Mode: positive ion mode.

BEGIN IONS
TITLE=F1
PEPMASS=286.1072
269.100 16
268.096 100 C16H14NO3+
212.107 11 C14H14NO+
184.112 9 C13H14N+
175.016 6
END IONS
Likely Coumarin 343, O=C(O)c1cc2cc3c4c(c2oc1=O)CCCN4CCC3 (C16H15NO4, [M+H]+). Class: Coumarins and derivatives. tR 5.0 min.
Possible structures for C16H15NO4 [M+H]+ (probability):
- Coumarin 343, O=C(O)c1cc2cc3c4c(c2oc1=O)CCCN4CCC3, p=0.82
- not listed, p=0.18

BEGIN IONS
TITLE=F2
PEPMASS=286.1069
269.099 13
268.096 100 C16H14NO3+
212.106 18 C14H14NO+
184.111 11 C13H14N+
END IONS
Likely Coumarin 343, O=C(O)c1cc2cc3c4c(c2oc1=O)CCCN4CCC3 (C16H15NO4, [M+H]+). Class: Coumarins and derivatives. tR 5.0 min.
Possible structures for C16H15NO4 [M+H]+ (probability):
- Coumarin 343, O=C(O)c1cc2cc3c4c(c2oc1=O)CCCN4CCC3, p=0.82
- not listed, p=0.18

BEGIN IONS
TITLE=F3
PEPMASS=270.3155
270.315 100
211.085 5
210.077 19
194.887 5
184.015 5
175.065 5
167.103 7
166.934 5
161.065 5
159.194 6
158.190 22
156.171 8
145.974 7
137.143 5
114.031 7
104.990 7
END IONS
Ion formula probably C18H40N+. tR 5.8 min.

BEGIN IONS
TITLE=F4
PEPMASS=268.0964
268.096 100 C16H14NO3+ precursor
240.102 7 C15H14NO2+
213.109 7
212.107 37 C14H14NO+
193.087 4
186.888 3
186.776 5
185.117 6
184.112 44 C13H14N+
184.075 8 C12H10NO+
171.115 5
159.067 3
158.190 14
141.068 3
140.982 3
136.067 10
131.085 3 C10H11+
127.009 3
98.103 4
END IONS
Ion formula C16H14NO3+; adduct and structure open. Class: Coumarins and derivatives. tR 5.7 min.
Possible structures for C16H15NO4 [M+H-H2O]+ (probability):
- Coumarin 343, O=C(O)c1cc2cc3c4c(c2oc1=O)CCCN4CCC3, p=0.30
- not listed, p=0.70

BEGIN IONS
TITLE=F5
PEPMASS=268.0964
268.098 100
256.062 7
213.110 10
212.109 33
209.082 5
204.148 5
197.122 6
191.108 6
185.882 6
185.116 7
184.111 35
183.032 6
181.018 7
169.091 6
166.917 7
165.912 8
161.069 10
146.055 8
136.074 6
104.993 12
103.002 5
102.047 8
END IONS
Ion formula probably C16H14NO3+. tR 5.1 min.

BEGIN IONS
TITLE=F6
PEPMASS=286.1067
269.099 14
268.096 100 C16H14NO3+
212.106 16 C14H14NO+
184.111 9 C13H14N+
END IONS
Likely Coumarin 343, O=C(O)c1cc2cc3c4c(c2oc1=O)CCCN4CCC3 (C16H15NO4, [M+H]+). Class: Coumarins and derivatives. tR 5.1 min.
Possible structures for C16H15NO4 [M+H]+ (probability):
- Coumarin 343, O=C(O)c1cc2cc3c4c(c2oc1=O)CCCN4CCC3, p=0.82
- not listed, p=0.18

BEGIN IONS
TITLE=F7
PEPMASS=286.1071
269.099 13
268.097 100 C16H14NO3+
212.107 15 C14H14NO+
184.111 9 C13H14N+
END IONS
Likely Coumarin 343, O=C(O)c1cc2cc3c4c(c2oc1=O)CCCN4CCC3 (C16H15NO4, [M+H]+). tR 5.2 min.
Possible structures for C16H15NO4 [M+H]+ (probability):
- Coumarin 343, O=C(O)c1cc2cc3c4c(c2oc1=O)CCCN4CCC3, p=0.82
- not listed, p=0.18

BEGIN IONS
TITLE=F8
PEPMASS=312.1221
312.121 100 C18H18NO4+ precursor
285.093 15
284.092 47 C16H14NO4+
268.107 6
268.059 5 C15H10NO4+
266.080 20 C16H12NO3+
257.061 4
241.106 19
240.101 53 C15H14NO2+
238.090 4
225.072 6
213.078 9
212.107 14 C14H14NO+
212.070 41 C13H10NO2+
211.101 6
209.086 6
208.086 4
198.055 4 C12H8NO2+
196.069 4
184.075 5 C12H10NO+
139.074 4 C8H11O2+
129.101 3
END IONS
Ion C18H18NO4+, likely [M+H]+ of C18H17NO4; structure open. tR 4.5 min.
Possible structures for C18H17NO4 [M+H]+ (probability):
- CCOC(=O)c1oc2c(c1C)c(=O)n1c3c(cccc23)CCC1 (in silico), p=0.10
- not listed, p=0.90

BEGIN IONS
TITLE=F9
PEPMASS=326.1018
326.106 7
312.128 5
300.086 7 C16H14NO5+
283.080 7
282.076 100 C16H12NO4+
281.063 6
280.063 18
254.083 18
198.092 6 C13H12NO+
196.074 6 C13H10NO+
84.080 5
END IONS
Ion formula probably C18H16NO5+. tR 4.5 min.
Possible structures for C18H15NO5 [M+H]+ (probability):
- COc1cccc(OC)c1-c1cc(=O)[nH]c2cc3c(cc12)OCO3, p=0.05
- COc1ccc(OC)c(-c2cc(=O)c3cc4c(cc3[nH]2)OCO4)c1, p=0.04
- COc1cc(OC)cc(-c2cc(=O)c3cc4c(cc3[nH]2)OCO4)c1, p=0.04
- COc1ccc(OC)c(-c2cc(=O)[nH]c3cc4c(cc23)OCO4)c1, p=0.03
- not listed, p=0.84

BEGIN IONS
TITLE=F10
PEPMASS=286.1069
269.101 13
268.097 100 C16H14NO3+
212.107 19 C14H14NO+
184.111 11 C13H14N+
END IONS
Likely Coumarin 343, O=C(O)c1cc2cc3c4c(c2oc1=O)CCCN4CCC3 (C16H15NO4, [M+H]+). Class: Coumarins and derivatives. tR 5.1 min.
Possible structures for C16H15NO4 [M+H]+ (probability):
- Coumarin 343, O=C(O)c1cc2cc3c4c(c2oc1=O)CCCN4CCC3, p=0.82
- not listed, p=0.18

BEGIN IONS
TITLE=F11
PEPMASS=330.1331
300.088 4 C16H14NO5+
285.096 19
284.091 90 C16H14NO4+
283.080 34
282.075 100 C16H12NO4+
240.070 5
209.929 5
198.089 10
156.081 7 C11H10N+
136.070 4
END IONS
Ion C18H20NO5+, likely [M+H]+ of C18H19NO5; structure open. A better scan would help confirm this. tR 4.7 min.

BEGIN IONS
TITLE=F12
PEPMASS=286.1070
269.100 17
268.096 100 C16H14NO3+
212.107 18 C14H14NO+
184.111 11 C13H14N+
END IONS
Likely Coumarin 343, O=C(O)c1cc2cc3c4c(c2oc1=O)CCCN4CCC3 (C16H15NO4, [M+H]+). Class: Coumarins and derivatives. tR 5.0 min.
Possible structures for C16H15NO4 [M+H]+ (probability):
- Coumarin 343, O=C(O)c1cc2cc3c4c(c2oc1=O)CCCN4CCC3, p=0.82
- not listed, p=0.18

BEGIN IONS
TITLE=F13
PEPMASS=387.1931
387.193 8 C19H32O6P+ precursor
331.129 47 C15H24O6P+
276.074 5
275.069 15 C11H16O6P+
269.105 5
231.077 9 C10H16O4P+
227.048 11
176.019 8
175.016 100 C6H8O4P+
147.115 5 C11H15+
101.058 5
END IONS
Ion formula probably C19H32O6P+. tR 5.8 min.
Possible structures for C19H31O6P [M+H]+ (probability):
- CC(C)(C)c1ccc(OP2(=O)OCC(CO)(CO)CO2)c(C(C)(C)C)c1 (in silico), p=0.18
- not listed, p=0.82

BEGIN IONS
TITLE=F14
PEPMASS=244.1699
244.170 100 C16H22NO+ precursor
240.970 3
227.077 3
195.070 4
186.091 5 C12H12NO+
173.853 3
172.075 19 C11H10NO+
159.068 48
149.023 3
148.074 3
146.898 3
141.001 3
124.023 3
114.951 3
113.036 3
102.968 5
100.023 4
86.095 4 C5H12N+
END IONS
Ion C16H22NO+, likely [M+H]+ of C16H21NO; structure open. A better scan would help confirm this. tR 5.4 min.
Possible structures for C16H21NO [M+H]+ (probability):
- 2-(5-methylhexyl)-1H-quinolin-4-one, CC(C)CCCCc1cc(=O)c2ccccc2[nH]1, p=0.15
- HHQ, CCCCCCCc1cc(=O)c2ccccc2[nH]1, p=0.09
- not listed, p=0.76

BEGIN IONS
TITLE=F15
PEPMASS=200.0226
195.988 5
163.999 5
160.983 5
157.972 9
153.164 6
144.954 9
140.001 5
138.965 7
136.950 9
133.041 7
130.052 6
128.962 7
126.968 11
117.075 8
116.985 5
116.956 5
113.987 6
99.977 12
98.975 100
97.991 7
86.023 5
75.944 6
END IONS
Likely inorganic or metal-containing ion. A better scan would help confirm this. tR 6.1 min.

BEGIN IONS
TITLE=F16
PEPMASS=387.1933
387.192 5 C19H32O6P+ precursor
332.131 17
331.131 59 C15H24O6P+
276.073 6
275.067 16 C11H16O6P+
231.077 16 C10H16O4P+
227.048 5
176.016 5
175.015 100 C6H8O4P+
147.115 6
83.050 6 C5H7O+
END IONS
Ion formula probably C19H32O6P+. tR 5.8 min.
Possible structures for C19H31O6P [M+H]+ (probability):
- CC(C)(C)c1ccc(OP2(=O)OCC(CO)(CO)CO2)c(C(C)(C)C)c1 (in silico), p=0.18
- not listed, p=0.82

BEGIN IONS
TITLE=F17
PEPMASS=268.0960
268.096 100 C16H14NO3+ precursor
249.107 5
240.103 3 C15H14NO2+
224.046 3
213.108 9
212.106 51 C14H14NO+
210.081 6
207.863 3
206.002 4
198.087 4
196.112 7 C14H14N+
189.128 4
185.118 12
184.111 42 C13H14N+
177.165 3
169.017 3
159.022 4
151.982 6
140.965 5
136.061 8
124.964 7
102.056 4
END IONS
Ion formula C16H14NO3+; adduct and structure open. Class: Coumarins and derivatives. A better scan would help confirm this. tR 5.1 min.
Possible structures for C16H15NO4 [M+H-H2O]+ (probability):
- Coumarin 343, O=C(O)c1cc2cc3c4c(c2oc1=O)CCCN4CCC3, p=0.30
- not listed, p=0.70

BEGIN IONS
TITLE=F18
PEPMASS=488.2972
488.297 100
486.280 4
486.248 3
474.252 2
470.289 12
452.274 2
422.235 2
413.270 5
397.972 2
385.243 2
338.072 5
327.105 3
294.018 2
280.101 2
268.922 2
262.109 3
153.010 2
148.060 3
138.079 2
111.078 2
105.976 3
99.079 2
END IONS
Ion formula probably C26H43NNaO6+. tR 4.7 min.

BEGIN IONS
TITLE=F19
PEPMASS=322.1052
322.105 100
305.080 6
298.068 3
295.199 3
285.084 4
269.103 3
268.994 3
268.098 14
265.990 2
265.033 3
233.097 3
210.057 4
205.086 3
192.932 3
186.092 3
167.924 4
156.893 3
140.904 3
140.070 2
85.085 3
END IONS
Ion formula C17H17NNaO4+; adduct and structure open. This ion alone may not settle the call. tR 5.2 min.

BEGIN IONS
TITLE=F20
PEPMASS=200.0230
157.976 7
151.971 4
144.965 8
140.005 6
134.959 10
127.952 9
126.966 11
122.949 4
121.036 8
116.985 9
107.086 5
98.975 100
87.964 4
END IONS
Likely inorganic or metal-containing ion. tR 5.8 min.

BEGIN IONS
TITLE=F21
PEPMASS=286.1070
269.100 13
268.097 100 C16H14NO3+
213.112 4
212.106 13 C14H14NO+
184.111 6 C13H14N+
175.016 6
END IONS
Likely Coumarin 343, O=C(O)c1cc2cc3c4c(c2oc1=O)CCCN4CCC3 (C16H15NO4, [M+H]+). Class: Coumarins and derivatives. tR 4.9 min.
Possible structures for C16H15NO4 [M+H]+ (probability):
- Coumarin 343, O=C(O)c1cc2cc3c4c(c2oc1=O)CCCN4CCC3, p=0.82
- not listed, p=0.18

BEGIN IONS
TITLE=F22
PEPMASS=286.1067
269.103 13
268.097 100 C16H14NO3+
212.106 17 C14H14NO+
184.112 10 C13H14N+
END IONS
Likely Coumarin 343, O=C(O)c1cc2cc3c4c(c2oc1=O)CCCN4CCC3 (C16H15NO4, [M+H]+). tR 4.9 min.
Possible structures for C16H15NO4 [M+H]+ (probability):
- Coumarin 343, O=C(O)c1cc2cc3c4c(c2oc1=O)CCCN4CCC3, p=0.82
- not listed, p=0.18

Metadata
Instrument: impact
Run type: medium control
Setting: static 24-well plate, 37 C
Medium: SCFM1 artificial sputum medium
Time: 72 h
Study: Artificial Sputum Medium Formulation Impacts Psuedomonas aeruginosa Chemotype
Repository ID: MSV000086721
